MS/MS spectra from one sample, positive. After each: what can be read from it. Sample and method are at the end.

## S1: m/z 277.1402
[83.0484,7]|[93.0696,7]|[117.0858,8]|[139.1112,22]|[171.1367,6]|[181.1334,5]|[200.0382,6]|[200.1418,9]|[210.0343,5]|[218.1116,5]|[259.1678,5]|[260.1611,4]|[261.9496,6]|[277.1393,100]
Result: Tentative composition C14H22NaO4+. This ion alone may not settle the call. Retention 276 s.

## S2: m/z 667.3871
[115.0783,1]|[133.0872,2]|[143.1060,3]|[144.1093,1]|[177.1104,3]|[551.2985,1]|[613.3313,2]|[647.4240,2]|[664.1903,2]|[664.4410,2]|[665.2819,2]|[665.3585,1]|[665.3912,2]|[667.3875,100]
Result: The ion is C30H60NaO14+. This ion alone may not settle the call. Retention 271 s.

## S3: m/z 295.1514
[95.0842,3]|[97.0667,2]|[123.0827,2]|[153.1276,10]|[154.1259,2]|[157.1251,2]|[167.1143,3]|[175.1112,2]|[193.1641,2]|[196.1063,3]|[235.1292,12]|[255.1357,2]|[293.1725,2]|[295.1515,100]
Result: Tentative composition C14H24NaO5+. Retention 268 s.

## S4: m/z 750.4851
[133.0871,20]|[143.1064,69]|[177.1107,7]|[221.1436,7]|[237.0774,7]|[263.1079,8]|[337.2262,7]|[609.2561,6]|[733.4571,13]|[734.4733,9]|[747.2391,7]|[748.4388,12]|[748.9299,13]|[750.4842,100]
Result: Tentative composition C34H72NO16+. This scan alone may not settle the call. Retention 275 s.
Structure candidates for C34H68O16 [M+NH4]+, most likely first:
- CCCCCC(=O)OCCOCCOCCOCCOCCOCCOCCOCCOCCOCCOCCOCCOCCOCCO (in silico): 0.13
- other: 0.87
Annotated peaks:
- 750.4842 = C34H72NO16+ precursor
- 733.4571 = C34H69O16+ (loss of NH3)
- 237.0774 = C15H11NO2+•
- 143.1064 = C8H15O2+

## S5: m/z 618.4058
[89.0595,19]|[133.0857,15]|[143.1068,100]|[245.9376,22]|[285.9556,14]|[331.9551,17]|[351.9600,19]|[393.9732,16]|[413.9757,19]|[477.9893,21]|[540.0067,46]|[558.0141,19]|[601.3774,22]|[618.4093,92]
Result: Losses from the precursor: NH3 to 601.3774. Small ions: 143.1068 C8H15O2+, 89.0595 C4H9O2+. Retention 269 s.

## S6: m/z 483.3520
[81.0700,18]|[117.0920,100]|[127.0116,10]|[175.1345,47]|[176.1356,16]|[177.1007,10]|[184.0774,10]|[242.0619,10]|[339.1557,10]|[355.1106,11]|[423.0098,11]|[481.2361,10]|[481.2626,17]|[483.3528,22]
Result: The ion is C24H51O9+. Retention 272 s.

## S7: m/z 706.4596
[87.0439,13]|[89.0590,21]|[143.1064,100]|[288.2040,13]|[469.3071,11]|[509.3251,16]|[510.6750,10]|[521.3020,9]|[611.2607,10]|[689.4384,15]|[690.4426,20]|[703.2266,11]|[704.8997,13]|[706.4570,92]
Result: Tentative composition C32H68NO15+. This scan alone may not settle the call. Retention 273 s.
Annotated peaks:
- 706.4570 = C32H68NO15+ precursor
- 143.1064 = C8H15O2+
- 89.0590 = C4H9O2+
- 87.0439 = C4H7O2+

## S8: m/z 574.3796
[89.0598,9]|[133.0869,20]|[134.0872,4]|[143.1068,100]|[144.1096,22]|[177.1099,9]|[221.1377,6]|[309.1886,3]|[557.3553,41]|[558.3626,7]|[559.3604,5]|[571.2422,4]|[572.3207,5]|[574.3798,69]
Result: Tentatively CCCCCC(=O)OCCOCCOCCOCCOCCOCCOCCOCCOCCOCCO (C26H52O12, [M+NH4]+). Class: Fatty Acyls. Retention 268 s.
Structure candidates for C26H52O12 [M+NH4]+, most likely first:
- CCCCCC(=O)OCCOCCOCCOCCOCCOCCOCCOCCOCCOCCO: 0.68
- CCC(C)(C)C(=O)OCCOCCOCCOCCOCCOCCOCCOCCOCCOCCO: 0.04
- other: 0.28
Annotated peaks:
- 574.3798 = C26H56NO12+ precursor
- 557.3553 = C26H53O12+ (loss of NH3)
- 221.1377 = C10H21O5+
- 143.1068 = C8H15O2+
- 89.0598 = C4H9O2+

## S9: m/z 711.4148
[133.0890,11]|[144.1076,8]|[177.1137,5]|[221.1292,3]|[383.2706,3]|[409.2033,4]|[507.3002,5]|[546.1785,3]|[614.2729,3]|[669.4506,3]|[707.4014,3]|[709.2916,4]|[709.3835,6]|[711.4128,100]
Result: Tentative composition C32H64NaO15+. This ion alone may not settle the call. Retention 274 s.

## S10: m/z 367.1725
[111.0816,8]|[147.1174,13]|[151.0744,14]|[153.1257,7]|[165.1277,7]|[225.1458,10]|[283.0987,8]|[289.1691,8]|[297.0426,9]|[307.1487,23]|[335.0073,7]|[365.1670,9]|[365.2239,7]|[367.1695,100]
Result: Tentative composition C17H28NaO7+. Retention 272 s.

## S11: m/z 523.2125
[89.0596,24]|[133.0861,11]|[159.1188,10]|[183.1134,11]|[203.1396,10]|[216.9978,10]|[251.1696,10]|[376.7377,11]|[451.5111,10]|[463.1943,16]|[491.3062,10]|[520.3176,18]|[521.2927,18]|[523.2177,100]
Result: Tentative composition C24H36NaO11+. This scan alone may not settle the call. Retention 275 s.

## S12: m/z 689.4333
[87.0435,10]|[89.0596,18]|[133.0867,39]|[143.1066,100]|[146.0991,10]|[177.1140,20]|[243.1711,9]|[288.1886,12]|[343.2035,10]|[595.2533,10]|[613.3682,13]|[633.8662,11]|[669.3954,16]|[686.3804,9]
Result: Tentative composition C32H65O15+. This ion alone may not settle the call. Retention 273 s.
Annotated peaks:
- 343.2035 = C25H27O+
- 143.1066 = C8H15O2+
- 89.0596 = C4H9O2+
- 87.0435 = C4H7O2+

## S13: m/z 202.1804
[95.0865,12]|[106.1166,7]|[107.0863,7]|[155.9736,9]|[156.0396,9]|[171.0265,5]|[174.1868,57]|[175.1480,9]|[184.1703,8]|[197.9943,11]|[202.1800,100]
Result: The ion is C11H24NO2+. This scan alone may not settle the call. Retention 269 s.

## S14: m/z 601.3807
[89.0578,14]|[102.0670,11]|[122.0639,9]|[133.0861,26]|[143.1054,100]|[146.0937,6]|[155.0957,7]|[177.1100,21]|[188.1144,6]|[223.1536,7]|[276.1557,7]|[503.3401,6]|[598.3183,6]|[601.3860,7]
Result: Tentative composition C28H57O13+. Retention 271 s.
Annotated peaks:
- 223.1536 = C10H23O5+
- 143.1054 = C8H15O2+

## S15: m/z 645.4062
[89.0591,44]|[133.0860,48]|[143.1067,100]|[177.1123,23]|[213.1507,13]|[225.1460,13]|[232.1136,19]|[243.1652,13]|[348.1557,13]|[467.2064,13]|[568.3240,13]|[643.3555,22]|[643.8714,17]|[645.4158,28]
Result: Tentative composition C30H61O14+. Retention 272 s.

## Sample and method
Sample origin: Homo sapiens
Instrument: maXis
Study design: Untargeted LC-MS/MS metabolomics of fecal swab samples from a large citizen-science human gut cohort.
Clinical group: healthy
Extract: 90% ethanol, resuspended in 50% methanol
Material: feces
Project: AmericanGut3K dataset
